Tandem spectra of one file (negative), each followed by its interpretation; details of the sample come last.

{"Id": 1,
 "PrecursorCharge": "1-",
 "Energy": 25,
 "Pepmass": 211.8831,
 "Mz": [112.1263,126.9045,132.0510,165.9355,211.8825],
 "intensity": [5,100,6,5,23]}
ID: Likely inorganic or metal-containing ion. Confidence 0.65. Retention 22.2 min.

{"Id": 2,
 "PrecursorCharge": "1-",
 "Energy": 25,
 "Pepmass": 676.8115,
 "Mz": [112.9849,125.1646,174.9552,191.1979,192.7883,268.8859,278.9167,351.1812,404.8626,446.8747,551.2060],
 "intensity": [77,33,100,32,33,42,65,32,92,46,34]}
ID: Likely inorganic or metal-containing ion. Confidence 0.65. Retention 22.3 min.

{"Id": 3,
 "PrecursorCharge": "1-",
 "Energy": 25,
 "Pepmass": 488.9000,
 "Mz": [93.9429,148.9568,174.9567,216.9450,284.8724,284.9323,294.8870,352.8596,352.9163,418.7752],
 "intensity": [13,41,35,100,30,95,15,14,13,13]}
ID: Likely inorganic or metal-containing ion. Confidence 0.80. Retention 22.5 min.

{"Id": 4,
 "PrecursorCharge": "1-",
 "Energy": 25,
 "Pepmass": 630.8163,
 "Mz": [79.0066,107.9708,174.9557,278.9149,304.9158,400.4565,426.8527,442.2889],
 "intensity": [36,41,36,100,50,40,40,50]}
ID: Likely inorganic or metal-containing ion. Confidence 0.65. Retention 22.6 min.

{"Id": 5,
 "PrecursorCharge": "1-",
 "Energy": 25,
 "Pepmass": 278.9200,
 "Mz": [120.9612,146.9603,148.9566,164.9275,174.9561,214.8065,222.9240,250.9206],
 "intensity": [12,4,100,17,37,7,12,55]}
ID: Likely inorganic or metal-containing ion. Confidence 0.65. Retention 22.7 min.

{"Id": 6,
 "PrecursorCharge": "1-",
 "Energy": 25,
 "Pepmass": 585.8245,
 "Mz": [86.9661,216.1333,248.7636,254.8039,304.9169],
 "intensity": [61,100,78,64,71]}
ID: Likely inorganic or metal-containing ion. Confidence 0.65. Retention 22.7 min.

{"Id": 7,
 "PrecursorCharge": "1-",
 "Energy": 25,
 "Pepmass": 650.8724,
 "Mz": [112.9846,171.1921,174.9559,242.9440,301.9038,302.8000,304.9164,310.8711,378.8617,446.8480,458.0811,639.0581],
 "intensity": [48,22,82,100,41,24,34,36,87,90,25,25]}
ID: Likely inorganic or metal-containing ion. Confidence 0.80. Retention 22.9 min.

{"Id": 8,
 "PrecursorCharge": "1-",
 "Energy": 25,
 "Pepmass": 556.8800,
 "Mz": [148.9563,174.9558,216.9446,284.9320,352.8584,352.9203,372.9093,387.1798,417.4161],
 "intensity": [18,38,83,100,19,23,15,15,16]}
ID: Likely inorganic or metal-containing ion. Confidence 0.80. Retention 23.1 min.

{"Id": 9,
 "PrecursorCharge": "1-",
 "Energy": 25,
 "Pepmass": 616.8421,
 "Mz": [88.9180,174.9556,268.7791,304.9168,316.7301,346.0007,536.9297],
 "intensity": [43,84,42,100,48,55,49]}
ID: Likely inorganic or metal-containing ion. Confidence 0.65. Retention 23.1 min.

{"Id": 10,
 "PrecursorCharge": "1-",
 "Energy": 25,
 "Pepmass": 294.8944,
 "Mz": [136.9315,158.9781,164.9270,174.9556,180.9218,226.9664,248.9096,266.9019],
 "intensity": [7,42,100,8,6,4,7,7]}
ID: Likely inorganic or metal-containing ion. Confidence 0.80. The spectrum may be mixed. Retention 23.1 min.

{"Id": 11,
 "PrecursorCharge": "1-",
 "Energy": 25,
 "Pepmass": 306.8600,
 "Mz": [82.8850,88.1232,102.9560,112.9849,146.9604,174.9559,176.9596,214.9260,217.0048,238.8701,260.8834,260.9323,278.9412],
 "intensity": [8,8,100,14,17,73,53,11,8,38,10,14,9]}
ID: Likely inorganic or metal-containing ion. Confidence 0.80. The spectrum may be mixed. Retention 23.2 min.

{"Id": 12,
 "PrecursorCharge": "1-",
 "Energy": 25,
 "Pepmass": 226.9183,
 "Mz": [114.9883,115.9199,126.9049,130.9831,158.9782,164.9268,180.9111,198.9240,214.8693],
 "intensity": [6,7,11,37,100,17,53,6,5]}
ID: Likely inorganic or metal-containing ion. Confidence 0.80. The spectrum may be mixed. Retention 23.3 min.

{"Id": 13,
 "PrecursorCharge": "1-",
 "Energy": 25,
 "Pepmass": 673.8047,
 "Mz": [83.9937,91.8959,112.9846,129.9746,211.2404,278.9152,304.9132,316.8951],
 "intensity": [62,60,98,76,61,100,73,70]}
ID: Likely inorganic or metal-containing ion. Confidence 0.65. Retention 23.4 min.

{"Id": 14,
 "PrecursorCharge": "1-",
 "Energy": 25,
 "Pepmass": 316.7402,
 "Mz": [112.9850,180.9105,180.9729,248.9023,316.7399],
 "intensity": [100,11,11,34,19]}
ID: Likely inorganic or metal-containing ion. Confidence 0.80. The spectrum may be mixed. Retention 23.5 min.

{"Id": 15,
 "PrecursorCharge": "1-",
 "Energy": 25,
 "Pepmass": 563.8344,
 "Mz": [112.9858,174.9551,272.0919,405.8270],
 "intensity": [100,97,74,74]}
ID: Likely inorganic or metal-containing ion. Confidence 0.65. Retention 23.6 min.

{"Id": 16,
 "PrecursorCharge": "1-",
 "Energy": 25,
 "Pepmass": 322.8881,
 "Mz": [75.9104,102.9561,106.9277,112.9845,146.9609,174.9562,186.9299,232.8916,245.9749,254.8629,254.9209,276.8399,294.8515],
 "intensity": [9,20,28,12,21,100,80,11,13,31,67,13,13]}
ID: Likely inorganic or metal-containing ion. Confidence 0.80. Retention 23.8 min.

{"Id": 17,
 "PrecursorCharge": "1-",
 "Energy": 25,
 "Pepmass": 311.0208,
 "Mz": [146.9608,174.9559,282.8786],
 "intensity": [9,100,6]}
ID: Likely inorganic or metal-containing ion. Confidence 0.80. The spectrum may be mixed. Retention 23.8 min.

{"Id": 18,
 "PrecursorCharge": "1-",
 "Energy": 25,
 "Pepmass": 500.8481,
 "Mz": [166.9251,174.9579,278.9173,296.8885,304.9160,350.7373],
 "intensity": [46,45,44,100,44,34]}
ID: Likely inorganic or metal-containing ion. Confidence 0.80. Retention 23.9 min.

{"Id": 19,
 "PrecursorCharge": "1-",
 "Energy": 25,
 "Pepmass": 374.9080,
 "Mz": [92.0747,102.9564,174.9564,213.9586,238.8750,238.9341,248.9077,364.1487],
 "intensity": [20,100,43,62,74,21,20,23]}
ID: Likely inorganic or metal-containing ion. Confidence 0.65. Retention 23.9 min.

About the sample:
Organism or sample type: Homo sapiens
Mass spectrometer: ABI Sciex 6600 TripleTOF
Sample: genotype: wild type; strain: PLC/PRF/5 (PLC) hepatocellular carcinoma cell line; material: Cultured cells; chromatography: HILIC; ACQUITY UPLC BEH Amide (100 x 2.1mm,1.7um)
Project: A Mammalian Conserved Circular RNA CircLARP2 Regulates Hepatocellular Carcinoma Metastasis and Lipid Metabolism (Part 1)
